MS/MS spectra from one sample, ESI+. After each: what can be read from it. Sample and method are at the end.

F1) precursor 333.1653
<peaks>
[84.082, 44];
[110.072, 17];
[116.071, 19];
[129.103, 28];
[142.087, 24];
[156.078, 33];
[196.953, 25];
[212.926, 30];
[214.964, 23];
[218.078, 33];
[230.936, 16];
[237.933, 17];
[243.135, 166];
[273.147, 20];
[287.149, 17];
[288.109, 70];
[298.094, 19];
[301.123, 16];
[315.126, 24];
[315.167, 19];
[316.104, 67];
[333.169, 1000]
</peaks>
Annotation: Mass differences fit C2H7N to 288.109. By mass alone: 156.078 C6H10N3O2+, 142.087 C7H12NO2+, 129.103 C6H13N2O+, 116.071 C5H10NO2+, 110.072 C5H8N3+, 84.082 C5H10N+. Often a marker: 84.082 (lysine or pipecolate immonium); isomers are possible. Retention 1.5 min.

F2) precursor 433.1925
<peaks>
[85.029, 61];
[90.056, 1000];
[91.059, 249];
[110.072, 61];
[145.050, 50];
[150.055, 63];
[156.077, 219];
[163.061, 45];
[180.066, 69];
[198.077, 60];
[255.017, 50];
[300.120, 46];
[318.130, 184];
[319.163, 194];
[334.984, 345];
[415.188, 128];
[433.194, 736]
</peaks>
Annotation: Best ion formula, uncertain: C17H29N4O9+. Another ion of the same compound would help confirm this. Retention 1.5 min.
Assigned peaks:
  m/z 85.029 C4H5O2+
  m/z 90.056 C3H8NO2+
  m/z 110.072 C5H8N3+
  m/z 145.050 C6H9O4+
  m/z 150.055 C8H8NO2+
  m/z 156.077 C6H10N3O2+
  m/z 163.061 C6H11O5+
  m/z 180.066 C9H10NO3+
  m/z 198.077 C9H12NO4+
  m/z 300.120 C12H18N3O6+
  m/z 318.130 C12H20N3O7+
  m/z 319.163 C12H23N4O6+
  m/z 433.194 C17H29N4O9+ (precursor)

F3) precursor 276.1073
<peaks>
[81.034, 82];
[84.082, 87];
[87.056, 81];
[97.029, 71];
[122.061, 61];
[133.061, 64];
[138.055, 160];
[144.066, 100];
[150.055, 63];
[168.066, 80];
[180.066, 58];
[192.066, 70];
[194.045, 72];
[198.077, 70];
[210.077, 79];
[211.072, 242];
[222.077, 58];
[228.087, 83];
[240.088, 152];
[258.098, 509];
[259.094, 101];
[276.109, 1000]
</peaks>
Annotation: Best ion formula, uncertain: C11H18NO7+. Another ion of the same compound would help confirm this. Retention 1.5 min.
Assigned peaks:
  m/z 81.034 C5H5O+
  m/z 84.082 C5H10N+
  m/z 97.029 C5H5O2+
  m/z 122.061 C7H8NO+
  m/z 138.055 C7H8NO2+
  m/z 144.066 C6H10NO3+
  m/z 150.055 C8H8NO2+
  m/z 168.066 C8H10NO3+
  m/z 180.066 C9H10NO3+ loss of C2H8O4
  m/z 192.066 C10H10NO3+ loss of CH8O4
  m/z 194.045 C9H8NO4+ loss of C2H10O3
  m/z 198.077 C9H12NO4+ loss of C2H6O3
  m/z 210.077 C10H12NO4+ loss of CH6O3
  m/z 222.077 C11H12NO4+ loss of 3 H2O
  m/z 228.087 C10H14NO5+ loss of CH4O2
  m/z 240.088 C11H14NO5+ loss of 2 H2O
  m/z 258.098 C11H16NO6+ loss of H2O
  m/z 276.109 C11H18NO7+ (precursor)

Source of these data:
Source given for the study: cereal vinegar sediment (food)
Acquired on: Q Exactive HF-X
Method: positive mode, HSS T3, Q Exactive HF-X
Extract: 80% methanol
Material: cereal vinegar sediment
Study: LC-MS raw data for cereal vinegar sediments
